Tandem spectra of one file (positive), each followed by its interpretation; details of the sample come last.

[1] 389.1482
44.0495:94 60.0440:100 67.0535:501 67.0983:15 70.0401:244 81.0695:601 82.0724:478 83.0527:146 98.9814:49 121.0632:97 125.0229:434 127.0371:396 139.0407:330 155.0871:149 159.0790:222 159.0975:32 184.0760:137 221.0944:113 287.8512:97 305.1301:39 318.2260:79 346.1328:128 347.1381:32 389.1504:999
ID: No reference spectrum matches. No formula scored well. By mass alone: 81.0695 C6H9+, 67.0535 C5H7+, 60.0440 C2H6NO+, 44.0495 C2H6N+. Observed at 380 s.

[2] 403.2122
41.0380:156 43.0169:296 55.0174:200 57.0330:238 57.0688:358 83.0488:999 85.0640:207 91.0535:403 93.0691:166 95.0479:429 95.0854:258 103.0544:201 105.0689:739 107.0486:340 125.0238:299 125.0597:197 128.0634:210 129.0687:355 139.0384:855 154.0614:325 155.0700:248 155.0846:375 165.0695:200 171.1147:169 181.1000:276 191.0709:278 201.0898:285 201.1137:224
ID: [M+H]+ of C23H30O6; probably Citreoviridin, COc1cc(=O)oc(C=CC=CC=CC(C)=CC2(C)OC(C)C(C)(O)C2O)c1C or a near isomer. Observed at 381 s.
Peak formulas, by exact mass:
41.0380: C3H5+
43.0169: C2H3O+
55.0174: C3H3O+
57.0330: C3H5O+
57.0688: C4H9+
83.0488: C5H7O+
85.0640: C5H9O+
91.0535: C7H7+
93.0691: C7H9+
95.0479: C6H7O+
95.0854: C7H11+
103.0544: C8H7+
105.0689: C8H9+
107.0486: C7H7O+
125.0238: C6H5O3+
125.0597: C7H9O2+
129.0687: C10H9+
139.0384: C7H7O3+
154.0614: C8H10O3+•
155.0700: C8H11O3+
155.0846: C12H11+
165.0695: C13H9+
181.1000: C14H13+
191.0709: C11H11O3+
201.0898: C13H13O2+
Structure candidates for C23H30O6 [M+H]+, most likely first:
48% Citreoviridin, COc1cc(=O)oc(C=CC=CC=CC(C)=CC2(C)OC(C)C(C)(O)C2O)c1C
15% COc1cc(=O)oc(C2(C)OC2C(C)=CC(C)=CC2(C)OC(C)C3(C)OC23)c1C
11% Citreoviridin 1b, COc1cc(C=CC=CC=CC(C)=CC2(C)OC(C)C(C)(O)C2O)oc(=O)c1C
26% other

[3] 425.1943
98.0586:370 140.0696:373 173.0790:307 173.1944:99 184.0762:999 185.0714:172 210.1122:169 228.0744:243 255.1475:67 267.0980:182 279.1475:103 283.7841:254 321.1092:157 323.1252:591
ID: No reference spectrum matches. No formula scored well. Observed at 381 s.

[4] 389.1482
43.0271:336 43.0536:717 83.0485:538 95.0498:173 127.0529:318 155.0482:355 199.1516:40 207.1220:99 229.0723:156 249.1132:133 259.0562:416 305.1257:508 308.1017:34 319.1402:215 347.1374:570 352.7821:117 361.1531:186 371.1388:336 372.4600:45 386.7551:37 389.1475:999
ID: Likely formula C21H22N2O4 ([M+Na]+, ion C21H22N2NaO4+). This ion alone may not settle the call. Observed at 376 s.
Peak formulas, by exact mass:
43.0536: C3H7+
83.0485: C5H7O+
95.0498: C6H7O+
127.0529: C10H7+
155.0482: C11H7O+
229.0723: C14H10N2Na+
319.1402: C18H20N2NaO2+ (C3H2O2 lost)
361.1531: C20H22N2NaO3+ (CO lost)
389.1475: C21H22N2NaO4+ precursor

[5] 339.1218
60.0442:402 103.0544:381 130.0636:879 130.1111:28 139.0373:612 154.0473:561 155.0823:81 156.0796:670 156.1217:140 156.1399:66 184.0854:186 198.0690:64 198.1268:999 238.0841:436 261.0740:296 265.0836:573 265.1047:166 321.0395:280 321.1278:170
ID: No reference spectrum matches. No formula scored well. Mass differences fit C6H6 to 261.0740. By mass alone: 156.0796 C11H10N+, 103.0544 C8H7+, 60.0442 C2H6NO+. Observed at 378 s.

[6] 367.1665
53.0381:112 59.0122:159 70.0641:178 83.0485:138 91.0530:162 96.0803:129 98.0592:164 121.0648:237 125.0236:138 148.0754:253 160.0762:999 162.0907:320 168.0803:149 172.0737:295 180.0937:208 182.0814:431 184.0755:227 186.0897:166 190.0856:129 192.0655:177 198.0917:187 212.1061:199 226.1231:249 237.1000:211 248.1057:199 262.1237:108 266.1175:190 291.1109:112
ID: Best ion formula, uncertain: C21H23N2O4+. Observed at 379 s.
Peak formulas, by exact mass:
53.0381: C4H5+
59.0122: C2H3O2+
70.0641: C4H8N+
83.0485: C5H7O+
91.0530: C7H7+
96.0803: C6H10N+
98.0592: C5H8NO+
121.0648: C8H9O+
125.0236: C6H5O3+
148.0754: C9H10NO+
160.0762: C10H10NO+
162.0907: C10H12NO+
168.0803: C12H10N+
172.0737: C11H10NO+
180.0937: C14H12+•
182.0814: C9H12NO3+
184.0755: C12H10NO+
186.0897: C12H12NO+
190.0856: C11H12NO2+
192.0655: C10H10NO3+
198.0917: C13H12NO+
212.1061: C14H14NO+
226.1231: C15H16NO+
237.1000: C15H13N2O+
248.1057: C17H14NO+
266.1175: C17H16NO2+
291.1109: C18H15N2O2+ (C3H8O2 lost)
Structure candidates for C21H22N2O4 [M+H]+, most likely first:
7% Speradine a, CC(=O)C1=C(O)C2C3C4C(=O)N(C)c5cccc(c54)CC3C(C)(C)N2C1=O
5% CC=C(C=O)C1CC2c3[nH]c4ccc(O)cc4c3CCN2C=C1C(=O)OC
88% other

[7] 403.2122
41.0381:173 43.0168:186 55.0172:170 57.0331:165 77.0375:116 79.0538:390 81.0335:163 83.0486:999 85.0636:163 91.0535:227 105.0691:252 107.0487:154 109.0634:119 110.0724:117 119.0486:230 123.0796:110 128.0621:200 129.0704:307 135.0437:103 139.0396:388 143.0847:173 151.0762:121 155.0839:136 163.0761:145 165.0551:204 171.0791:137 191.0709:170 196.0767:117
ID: [M+H]+ of C23H30O6; probably Citreoviridin, COc1cc(=O)oc(C=CC=CC=CC(C)=CC2(C)OC(C)C(C)(O)C2O)c1C or a near isomer. Observed at 378 s.
Peak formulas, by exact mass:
41.0381: C3H5+
43.0168: C2H3O+
55.0172: C3H3O+
57.0331: C3H5O+
77.0375: C6H5+
79.0538: C6H7+
81.0335: C5H5O+
83.0486: C5H7O+
85.0636: C5H9O+
91.0535: C7H7+
105.0691: C8H9+
107.0487: C7H7O+
109.0634: C7H9O+
119.0486: C8H7O+
123.0796: C8H11O+
128.0621: C10H8+•
129.0704: C10H9+
135.0437: C8H7O2+
139.0396: C7H7O3+
143.0847: C11H11+
155.0839: C12H11+
165.0551: C9H9O3+
171.0791: C12H11O+
191.0709: C11H11O3+
Structure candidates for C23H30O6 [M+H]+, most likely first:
48% Citreoviridin, COc1cc(=O)oc(C=CC=CC=CC(C)=CC2(C)OC(C)C(C)(O)C2O)c1C
13% Citreoviridin 1b, COc1cc(C=CC=CC=CC(C)=CC2(C)OC(C)C(C)(O)C2O)oc(=O)c1C
8% COc1cc(=O)oc(C2(C)OC2C(C)=CC(C)=CC2(C)OC(C)C3(C)OC23)c1C
31% other

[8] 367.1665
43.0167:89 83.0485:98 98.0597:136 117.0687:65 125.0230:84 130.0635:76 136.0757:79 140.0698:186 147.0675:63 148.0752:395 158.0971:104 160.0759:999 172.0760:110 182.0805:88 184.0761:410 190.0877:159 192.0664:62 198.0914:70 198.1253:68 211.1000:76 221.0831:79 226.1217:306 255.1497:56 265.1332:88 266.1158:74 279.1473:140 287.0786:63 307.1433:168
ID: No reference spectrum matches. No formula scored well. Mass differences fit C2H4O2 to 307.1433. By mass alone: 136.0757 C8H10NO+, 43.0167 C2H3O+. Observed at 377 s.

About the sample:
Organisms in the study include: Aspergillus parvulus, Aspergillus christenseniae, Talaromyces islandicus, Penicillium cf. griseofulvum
MS platform: 6545 Q-TOF LC/MS
Study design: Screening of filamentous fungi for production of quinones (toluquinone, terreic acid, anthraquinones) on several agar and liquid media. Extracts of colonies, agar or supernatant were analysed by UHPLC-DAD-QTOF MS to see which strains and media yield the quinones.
Title: Production of fungal quinones - problems and prospects MS data
MassIVE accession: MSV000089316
